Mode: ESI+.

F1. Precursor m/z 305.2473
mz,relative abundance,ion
75.9172,3,
81.0707,4,C6H9+
85.1017,25,C6H13+
89.0602,100,
90.9772,61,
91.0546,6,C7H7+
93.0705,10,C7H9+
95.0858,6,C7H11+
107.0704,4,
107.0860,6,C8H11+ (C12H22O2 lost)
109.1016,6,C8H13+ (C12H20O2 lost)
119.0861,4,
121.1014,7,C9H13+ (C11H20O2 lost)
123.1169,5,C9H15+ (C11H18O2 lost)
133.0858,6,
133.1016,5,C10H13+ (C10H20O2 lost)
135.1169,8,C10H15+ (C10H18O2 lost)
137.1325,17,C10H17+ (C10H16O2 lost)
151.0970,6,
151.1119,26,C10H15O+ (C10H18O lost)
199.1688,26,
217.1952,24,C16H25+ (C4H8O2 lost)
287.2369,20,
305.2469,20,precursor
ID: Likely formula C20H32O2 ([M+H]+, ion C20H33O2+). RT 2.6 min.
Ranked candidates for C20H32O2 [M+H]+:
- CC1=CCC(C(C)(C)OC(=O)C2C3CCC(C3)C2(C)C)CC1 (0.11)
- C=CCC12CCCC1(OC1CC3CCC1(C)C3(C)C)OCC2 (0.10)
- CC1(C)C2CCC(C2)C1C(=O)OC1CC2CCC1(C)C2(C)C (0.10)
- CC1(C)C2CCC(C2)C1COC(=O)C1C2CCC(C2)C1(C)C (0.07)
- CC1C2CC(C(=O)OC3CC4CCC3(C)C4(C)C)C(C2)C1C (0.06)
- other (0.56)

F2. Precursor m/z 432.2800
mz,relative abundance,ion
88.0761,6,
89.0602,100,C4H9O2+
90.9773,14,
123.9961,6,
133.0856,65,C6H13O3+
177.1123,22,C8H17O4+
283.1737,5,
311.2897,6,
ID: Best ion formula, uncertain: C18H42NO10+. The call may need more than this one scan. RT 2.7 min.
Ranked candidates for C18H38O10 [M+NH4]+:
- Nonaethylene glycol, OCCOCCOCCOCCOCCOCCOCCOCCOCCO (0.49)
- other (0.51)

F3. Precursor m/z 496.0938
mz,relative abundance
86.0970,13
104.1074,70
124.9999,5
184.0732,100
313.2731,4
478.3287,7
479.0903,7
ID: Fragments with one fitting formula: 104.1074 C5H14NO+, 86.0970 C5H12N+. Often a marker: 104.1074 (choline); isomers are possible. RT 3.0 min.

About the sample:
Source: Homo sapiens
Instrument: Exactive (Thermo Scientific)
Study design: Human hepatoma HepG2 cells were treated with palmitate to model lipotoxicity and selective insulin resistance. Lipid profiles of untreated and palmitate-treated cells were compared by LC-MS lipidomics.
Extract: chloroform/methanol
Material: hepatoma cells
Treatment: untreated control
Strain: HepG2
Title: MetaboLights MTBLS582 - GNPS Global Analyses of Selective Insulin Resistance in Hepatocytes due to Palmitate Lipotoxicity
